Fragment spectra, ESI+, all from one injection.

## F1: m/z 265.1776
83.061 15
107.060 10 C6H7N2+ (loss of C6H14N4O)
124.086 18
148.089 54
165.114 67 C8H13N4+ (loss of C4H8N2O)
166.096 12 C6H10N6+•
206.140 86 C10H16N5+ (loss of C2H5NO)
207.125 100 C10H15N4O+ (loss of C2H6N2)
238.921 10
265.175 16 precursor
-> Tentative composition C12H21N6O+. Another ion of the same compound would help confirm this. (p = 0.67). RT = 603 s

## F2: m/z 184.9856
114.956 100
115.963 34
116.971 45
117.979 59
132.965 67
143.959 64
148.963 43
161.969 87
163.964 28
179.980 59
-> Reads as inorganic or metal-containing ion. (p = 0.80). RT = 604 s

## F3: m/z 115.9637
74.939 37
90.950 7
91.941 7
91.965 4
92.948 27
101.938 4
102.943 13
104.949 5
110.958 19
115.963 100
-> Reads as inorganic or metal-containing ion. (p = 0.80). RT = 604 s

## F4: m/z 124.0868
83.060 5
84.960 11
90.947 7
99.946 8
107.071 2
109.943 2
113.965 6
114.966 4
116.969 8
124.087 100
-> Reads as inorganic or metal-containing ion. (p = 0.80). RT = 604 s

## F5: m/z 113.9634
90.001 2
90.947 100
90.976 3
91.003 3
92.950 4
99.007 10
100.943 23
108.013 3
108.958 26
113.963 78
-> Reads as inorganic or metal-containing ion. (p = 0.80). RT = 605 s

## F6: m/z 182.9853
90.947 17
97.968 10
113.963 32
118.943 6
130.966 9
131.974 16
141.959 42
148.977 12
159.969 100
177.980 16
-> Reads as inorganic or metal-containing ion. (p = 0.80). RT = 608 s

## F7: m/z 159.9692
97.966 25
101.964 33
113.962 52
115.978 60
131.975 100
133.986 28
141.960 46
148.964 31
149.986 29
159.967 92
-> Mass differences fit CO to 131.975, CO2 to 115.978. Formula: undetermined. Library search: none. RT = 608 s

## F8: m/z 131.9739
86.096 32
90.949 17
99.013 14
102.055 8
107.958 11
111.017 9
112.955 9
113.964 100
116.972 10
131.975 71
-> Likely iron adduct ion: FeC2H6NO2+. This scan alone may not settle the call. (p = 0.95). RT = 608 s

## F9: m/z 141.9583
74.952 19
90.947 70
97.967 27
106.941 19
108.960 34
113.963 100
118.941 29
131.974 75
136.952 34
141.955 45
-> Reads as inorganic or metal-containing ion. (p = 0.80). RT = 610 s

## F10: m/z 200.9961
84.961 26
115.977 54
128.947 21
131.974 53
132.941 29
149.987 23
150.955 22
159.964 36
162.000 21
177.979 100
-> Reads as inorganic or metal-containing ion. This scan alone may not settle the call. (p = 0.78). RT = 614 s

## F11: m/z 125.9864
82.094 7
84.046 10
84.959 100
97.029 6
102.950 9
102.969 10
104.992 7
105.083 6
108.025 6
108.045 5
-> Formula: undetermined. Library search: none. RT = 616 s

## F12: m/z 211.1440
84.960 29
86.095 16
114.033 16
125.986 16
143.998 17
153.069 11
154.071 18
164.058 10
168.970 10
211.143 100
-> The ion is C11H19N2O2+. This scan alone may not settle the call. RT = 618 s

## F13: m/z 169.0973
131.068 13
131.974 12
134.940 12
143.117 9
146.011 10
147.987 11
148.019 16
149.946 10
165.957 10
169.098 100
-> Tentative composition C8H13N2O2+. This scan alone may not settle the call. RT = 627 s

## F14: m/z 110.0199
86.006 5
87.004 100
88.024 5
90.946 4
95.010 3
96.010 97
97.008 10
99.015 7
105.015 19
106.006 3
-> Likely magnesium adduct ion: MgC2H7O2Na+. This scan alone may not settle the call. (p = 0.80). RT = 628 s

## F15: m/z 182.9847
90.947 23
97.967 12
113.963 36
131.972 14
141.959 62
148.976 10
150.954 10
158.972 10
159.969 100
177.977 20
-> Reads as inorganic or metal-containing ion. (p = 0.80). RT = 629 s

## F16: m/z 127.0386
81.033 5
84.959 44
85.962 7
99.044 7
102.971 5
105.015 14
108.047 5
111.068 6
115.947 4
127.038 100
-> Tentative composition C6H7O3+. This scan alone may not settle the call. RT = 644 s

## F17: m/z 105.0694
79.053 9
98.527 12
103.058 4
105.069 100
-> The ion is C8H9+. RT = 655 s

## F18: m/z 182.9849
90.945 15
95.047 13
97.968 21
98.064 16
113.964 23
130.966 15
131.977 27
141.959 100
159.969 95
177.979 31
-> Reads as inorganic or metal-containing ion. This scan alone may not settle the call. (p = 0.77). RT = 664 s

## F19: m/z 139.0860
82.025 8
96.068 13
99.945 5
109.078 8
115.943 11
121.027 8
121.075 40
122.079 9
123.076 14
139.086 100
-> Tentative composition C7H11N2O+. This scan alone may not settle the call. RT = 669 s

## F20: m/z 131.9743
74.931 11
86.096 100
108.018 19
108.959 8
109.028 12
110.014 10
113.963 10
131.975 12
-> Likely iron adduct ion: FeC2H6NO2+. This scan alone may not settle the call. (p = 0.93). RT = 674 s

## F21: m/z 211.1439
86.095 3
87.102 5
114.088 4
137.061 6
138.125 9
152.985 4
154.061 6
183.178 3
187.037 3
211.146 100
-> Formula: undetermined. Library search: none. RT = 680 s

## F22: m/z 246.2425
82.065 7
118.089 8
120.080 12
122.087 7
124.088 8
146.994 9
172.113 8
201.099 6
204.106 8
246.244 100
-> The ion is C14H32NO2+. This scan alone may not settle the call. RT = 686 s

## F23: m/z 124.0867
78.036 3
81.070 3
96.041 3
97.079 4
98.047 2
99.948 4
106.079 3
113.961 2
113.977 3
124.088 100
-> The ion is C6H10N3+. This scan alone may not settle the call. RT = 690 s

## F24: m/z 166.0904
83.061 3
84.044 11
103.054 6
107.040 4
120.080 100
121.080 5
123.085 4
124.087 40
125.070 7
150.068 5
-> Formula: undetermined. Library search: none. RT = 698 s

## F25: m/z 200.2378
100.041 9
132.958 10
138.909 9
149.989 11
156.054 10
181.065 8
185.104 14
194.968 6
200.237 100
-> The ion is C13H30N+. RT = 707 s

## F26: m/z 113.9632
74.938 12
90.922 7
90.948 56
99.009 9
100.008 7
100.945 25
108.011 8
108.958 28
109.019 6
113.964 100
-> Reads as inorganic or metal-containing ion. (p = 0.80). RT = 732 s

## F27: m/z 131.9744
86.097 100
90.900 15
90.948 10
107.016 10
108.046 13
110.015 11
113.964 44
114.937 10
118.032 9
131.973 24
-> Likely iron adduct ion: FeC2H6NO2+. (p = 0.95). RT = 736 s

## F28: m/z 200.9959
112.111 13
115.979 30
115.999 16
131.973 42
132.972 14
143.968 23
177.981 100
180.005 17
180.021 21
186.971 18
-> Reads as inorganic or metal-containing ion. This scan alone may not settle the call. (p = 0.76). RT = 740 s

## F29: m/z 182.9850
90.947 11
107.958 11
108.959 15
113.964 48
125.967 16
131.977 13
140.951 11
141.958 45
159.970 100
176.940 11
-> Reads as inorganic or metal-containing ion. This scan alone may not settle the call. (p = 0.78). RT = 741 s

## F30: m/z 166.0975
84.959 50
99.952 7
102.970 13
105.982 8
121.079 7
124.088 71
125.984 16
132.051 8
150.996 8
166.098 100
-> Tentative composition C8H12N3O+. This scan alone may not settle the call. RT = 743 s

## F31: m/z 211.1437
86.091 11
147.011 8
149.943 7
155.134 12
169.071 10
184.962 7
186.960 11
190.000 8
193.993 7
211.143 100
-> Tentative composition C11H19N2O2+. This scan alone may not settle the call. RT = 746 s

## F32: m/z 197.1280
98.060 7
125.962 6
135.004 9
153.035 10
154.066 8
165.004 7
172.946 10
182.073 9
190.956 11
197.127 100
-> Tentative composition C10H17N2O2+. This scan alone may not settle the call. RT = 750 s

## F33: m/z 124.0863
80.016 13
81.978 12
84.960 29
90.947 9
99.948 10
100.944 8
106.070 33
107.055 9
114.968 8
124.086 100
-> The ion is C6H10N3+. This scan alone may not settle the call. RT = 754 s

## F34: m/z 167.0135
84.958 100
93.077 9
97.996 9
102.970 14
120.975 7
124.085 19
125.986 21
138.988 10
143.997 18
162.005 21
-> Likely manganese adduct ion: MnC6H10NO+. (p = 0.63). RT = 756 s

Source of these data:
Species: Escherichia coli
Mass spectrometer: maXis 4G
Preparation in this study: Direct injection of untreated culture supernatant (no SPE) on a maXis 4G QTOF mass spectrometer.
Run details: method: direct injection, maXis 4G; extract: untreated, no SPE; material: culture supernatant; setting: American Gut bloom isolates
Data set: AMG Bloom Attack untreated supernatant
